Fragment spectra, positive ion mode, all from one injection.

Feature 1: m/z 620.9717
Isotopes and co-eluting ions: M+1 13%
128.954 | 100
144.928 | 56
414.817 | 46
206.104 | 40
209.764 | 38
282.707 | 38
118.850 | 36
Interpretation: Reads as inorganic or metal-containing ion. RT = 7.5 min Collision energy 35.

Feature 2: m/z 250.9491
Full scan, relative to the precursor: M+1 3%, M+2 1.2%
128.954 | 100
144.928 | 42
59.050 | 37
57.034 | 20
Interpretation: Reads as inorganic or metal-containing ion. RT = 7.5 min Collision energy 35.

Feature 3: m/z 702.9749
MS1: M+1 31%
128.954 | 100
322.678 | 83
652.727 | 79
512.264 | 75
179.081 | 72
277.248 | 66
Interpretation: Likely salt cluster ion: C12H20N2O19Na9+. This scan alone may not settle the call. RT = 7.5 min Collision energy 35.

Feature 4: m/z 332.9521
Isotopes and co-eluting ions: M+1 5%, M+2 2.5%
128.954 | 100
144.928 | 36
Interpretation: Reads as inorganic or metal-containing ion. RT = 7.5 min Collision energy 35.

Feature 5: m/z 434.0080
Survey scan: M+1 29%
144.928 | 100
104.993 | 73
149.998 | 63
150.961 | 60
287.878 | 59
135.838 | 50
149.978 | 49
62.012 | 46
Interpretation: Reads as inorganic or metal-containing ion. RT = 7.5 min Collision energy 35.

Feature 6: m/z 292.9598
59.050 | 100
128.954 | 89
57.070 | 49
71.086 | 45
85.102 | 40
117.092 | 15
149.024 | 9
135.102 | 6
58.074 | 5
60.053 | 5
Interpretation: Not annotated. The spectrum may be mixed. RT = 7.5 min Collision energy 35.

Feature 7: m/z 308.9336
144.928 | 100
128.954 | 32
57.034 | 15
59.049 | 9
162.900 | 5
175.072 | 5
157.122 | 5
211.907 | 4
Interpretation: Reads as inorganic or metal-containing ion. The spectrum may be mixed. RT = 7.5 min Collision energy 35.

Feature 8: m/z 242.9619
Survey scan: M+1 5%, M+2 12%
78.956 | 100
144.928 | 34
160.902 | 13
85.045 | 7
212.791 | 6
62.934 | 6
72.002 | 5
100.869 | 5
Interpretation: Reads as inorganic or metal-containing ion. RT = 7.5 min Collision energy 35.

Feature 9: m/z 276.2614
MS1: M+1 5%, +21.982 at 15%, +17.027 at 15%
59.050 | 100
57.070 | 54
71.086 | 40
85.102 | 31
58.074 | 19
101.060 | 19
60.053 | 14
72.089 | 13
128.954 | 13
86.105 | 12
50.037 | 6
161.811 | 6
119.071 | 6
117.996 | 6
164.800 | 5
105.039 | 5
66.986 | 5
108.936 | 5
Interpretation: Ion C16H35O3+, likely [M+H]+ of C16H34O3; structure open. What was isolated is the M+1 isotope of that ion. RT = 7.6 min Collision energy 35.

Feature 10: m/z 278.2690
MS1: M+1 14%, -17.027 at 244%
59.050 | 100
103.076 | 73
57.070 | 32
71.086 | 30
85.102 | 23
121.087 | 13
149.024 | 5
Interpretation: [M+NH4]+ of C15H32O3; a weak lead is 1-[2-(2-methoxyethoxy)ethoxy]decane, CCCCCCCCCCOCCOCCOC or something close to it. Likely class: Organooxygen compounds. RT = 7.6 min Collision energy 35.
Peak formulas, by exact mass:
  57.070 C4H9+
  59.050 C3H7O+
  71.086 C5H11+
  85.102 C6H13+
  103.076 C5H11O2+
  121.087 C5H13O3+
Candidates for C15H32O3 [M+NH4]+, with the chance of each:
  1-[2-(2-methoxyethoxy)ethoxy]decane, CCCCCCCCCCOCCOCCOC: 52%
  2-(1-decoxypropan-2-yloxy)ethanol, CCCCCCCCCCOCC(C)OCCO: 4%
  something else: 44%

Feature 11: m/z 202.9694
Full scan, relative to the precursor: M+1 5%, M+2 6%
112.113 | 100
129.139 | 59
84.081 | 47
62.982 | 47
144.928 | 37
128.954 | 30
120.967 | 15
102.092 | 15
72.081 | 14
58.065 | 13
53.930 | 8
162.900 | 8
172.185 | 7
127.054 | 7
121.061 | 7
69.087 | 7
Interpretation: Likely salt cluster ion: C4H6O4Na2K+. This scan alone may not settle the call. RT = 7.6 min Collision energy 35.

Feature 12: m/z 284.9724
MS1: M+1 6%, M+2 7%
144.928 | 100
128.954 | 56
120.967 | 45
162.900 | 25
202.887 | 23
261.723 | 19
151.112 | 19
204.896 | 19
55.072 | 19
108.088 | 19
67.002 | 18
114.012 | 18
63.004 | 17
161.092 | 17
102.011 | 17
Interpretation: Reads as inorganic or metal-containing ion. This scan alone may not settle the call. RT = 7.6 min Collision energy 35.

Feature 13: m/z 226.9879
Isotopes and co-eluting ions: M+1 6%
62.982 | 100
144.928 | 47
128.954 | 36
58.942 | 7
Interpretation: Likely salt cluster ion: C4H7O5Na4+. This scan alone may not settle the call. RT = 7.6 min Collision energy 35.

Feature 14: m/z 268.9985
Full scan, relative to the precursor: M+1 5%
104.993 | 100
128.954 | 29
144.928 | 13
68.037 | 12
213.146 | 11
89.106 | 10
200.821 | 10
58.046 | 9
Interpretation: Likely salt cluster ion: C6H9O6Na4+. This scan alone may not settle the call. RT = 7.6 min Collision energy 35.

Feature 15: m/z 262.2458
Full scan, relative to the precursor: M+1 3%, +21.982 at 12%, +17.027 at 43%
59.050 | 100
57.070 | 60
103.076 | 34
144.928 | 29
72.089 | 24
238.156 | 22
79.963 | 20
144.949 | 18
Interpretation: Ion C15H33O3+, likely [M+H]+ of C15H32O3; structure open. Likely class: Organooxygen compounds. What was isolated is the M+1 isotope of that ion. RT = 7.6 min Collision energy 35.

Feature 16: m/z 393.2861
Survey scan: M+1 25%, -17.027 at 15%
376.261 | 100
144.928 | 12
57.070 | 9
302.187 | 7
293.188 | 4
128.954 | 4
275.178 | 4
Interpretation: Ion C21H37N4O3+, likely [M+NH4]+ of C21H33N3O3; structure open. Likely class: Benzene and substituted derivatives. RT = 7.6 min Collision energy 35.
Peak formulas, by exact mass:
  57.070 C4H9+
  275.178 C16H23N2O2+
  293.188 C16H25N2O3+
  376.261 C21H34N3O3+ loss of NH3
Candidates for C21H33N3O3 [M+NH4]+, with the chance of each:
  CC(C)(C)C(=O)Nc1cc(NC(=O)C(C)(C)C)cc(NC(=O)C(C)(C)C)c1: 35%
  something else: 65%

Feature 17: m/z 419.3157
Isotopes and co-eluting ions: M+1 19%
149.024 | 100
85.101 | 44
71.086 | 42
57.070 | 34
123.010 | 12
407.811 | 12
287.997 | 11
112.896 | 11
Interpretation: Candidate ion formulas, none certain: C26H43O4+ (68% of fragment height). Top candidate: [M+H]+ of C26H42O4. If C26H43O4+: main product ions: 149.024 C8H5O3+, 85.101 C6H13+, 71.086 C5H11+, 57.070 C4H9+. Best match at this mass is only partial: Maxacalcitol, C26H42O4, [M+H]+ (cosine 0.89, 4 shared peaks). RT = 7.6 min Collision energy 35.

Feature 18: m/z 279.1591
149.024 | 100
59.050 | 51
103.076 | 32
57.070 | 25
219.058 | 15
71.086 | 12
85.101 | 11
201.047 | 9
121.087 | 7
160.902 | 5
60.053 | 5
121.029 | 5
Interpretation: Ion C16H23O4+, likely [M+H]+ of C16H22O4; structure open. The spectrum may be mixed. RT = 7.6 min Collision energy 35.
Peak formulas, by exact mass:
  57.070 C4H9+
  59.050 C3H7O+
  71.086 C5H11+
  85.101 C6H13+
  103.076 C5H11O2+
  121.029 C7H5O2+
  121.087 C5H13O3+
  149.024 C8H5O3+
Candidates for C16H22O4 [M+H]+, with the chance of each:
  Dibutyl phthalate, CCCCOC(=O)c1ccccc1C(=O)OCCCC: 34%
  Octyl hydrogen phthalate, CCCCCCCCOC(=O)c1ccccc1C(=O)O: 10%
  Diisobutyl phthalate, CC(C)COC(=O)c1ccccc1C(=O)OCC(C)C: 7%
  something else: 49%

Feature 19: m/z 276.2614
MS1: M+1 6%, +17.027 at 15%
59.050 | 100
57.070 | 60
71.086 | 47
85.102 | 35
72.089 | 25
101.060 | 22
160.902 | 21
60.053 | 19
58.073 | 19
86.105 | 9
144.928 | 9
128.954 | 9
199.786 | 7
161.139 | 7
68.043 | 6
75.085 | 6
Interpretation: Ion C16H35O3+, likely [M+H]+ of C16H34O3; structure open. What was isolated is the M+1 isotope of that ion. RT = 7.6 min Collision energy 35.

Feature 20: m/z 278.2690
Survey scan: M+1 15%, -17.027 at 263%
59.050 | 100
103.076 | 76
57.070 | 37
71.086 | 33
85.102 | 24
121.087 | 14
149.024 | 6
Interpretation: [M+NH4]+ of C15H32O3; a weak lead is 1-[2-(2-methoxyethoxy)ethoxy]decane, CCCCCCCCCCOCCOCCOC or something close to it. Likely class: Organooxygen compounds. RT = 7.6 min Collision energy 35.
Peak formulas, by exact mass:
  57.070 C4H9+
  59.050 C3H7O+
  71.086 C5H11+
  85.102 C6H13+
  103.076 C5H11O2+
  121.087 C5H13O3+
Candidates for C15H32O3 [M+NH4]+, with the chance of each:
  1-[2-(2-methoxyethoxy)ethoxy]decane, CCCCCCCCCCOCCOCCOC: 52%
  2-(1-decoxypropan-2-yloxy)ethanol, CCCCCCCCCCOCC(C)OCCO: 4%
  something else: 44%

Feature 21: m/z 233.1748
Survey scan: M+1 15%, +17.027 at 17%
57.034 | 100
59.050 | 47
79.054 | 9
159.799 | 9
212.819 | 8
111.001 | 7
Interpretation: Ion C12H25O4+, likely [M+H]+ of C12H24O4; structure open. RT = 7.6 min Collision energy 35.
Peak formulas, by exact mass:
  57.034 C3H5O+
  59.050 C3H7O+
  79.054 C6H7+

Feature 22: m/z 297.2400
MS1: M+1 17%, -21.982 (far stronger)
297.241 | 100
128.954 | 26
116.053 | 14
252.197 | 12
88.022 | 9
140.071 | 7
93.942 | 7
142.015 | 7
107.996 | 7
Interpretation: Ion formula C16H34NaO3+; adduct and structure open. Another ion of the same compound would help confirm this. RT = 7.6 min Collision energy 35.

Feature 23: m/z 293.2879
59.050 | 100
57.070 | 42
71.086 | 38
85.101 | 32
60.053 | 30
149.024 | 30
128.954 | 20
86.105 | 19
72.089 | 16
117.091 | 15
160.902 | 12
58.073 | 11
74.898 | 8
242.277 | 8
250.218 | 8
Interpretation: Ion C16H38NO3+, likely [M+NH4]+ of C16H34O3; structure open. What was isolated is the M+1 isotope of that ion. The spectrum may be mixed. RT = 7.6 min Collision energy 35.

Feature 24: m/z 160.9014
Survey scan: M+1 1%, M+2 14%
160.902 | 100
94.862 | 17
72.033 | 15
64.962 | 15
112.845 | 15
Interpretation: Reads as inorganic or metal-containing ion. RT = 7.7 min Collision energy 35.

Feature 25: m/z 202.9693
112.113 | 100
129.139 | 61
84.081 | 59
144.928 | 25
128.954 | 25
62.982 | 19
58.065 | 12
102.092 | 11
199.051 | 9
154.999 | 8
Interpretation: Likely salt cluster ion: C4H6O4Na2K+. This scan alone may not settle the call. The spectrum may be mixed. RT = 7.7 min Collision energy 35.

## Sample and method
Species: Vibrio cholerae
Mass spectrometer: Thermo Fusion Orbitrap
Study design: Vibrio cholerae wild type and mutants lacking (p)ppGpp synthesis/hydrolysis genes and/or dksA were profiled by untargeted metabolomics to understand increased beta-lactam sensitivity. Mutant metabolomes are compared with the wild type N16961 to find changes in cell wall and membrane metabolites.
Material: bacterial cells
Method: hilic pos
Strain: N16961 background
Sample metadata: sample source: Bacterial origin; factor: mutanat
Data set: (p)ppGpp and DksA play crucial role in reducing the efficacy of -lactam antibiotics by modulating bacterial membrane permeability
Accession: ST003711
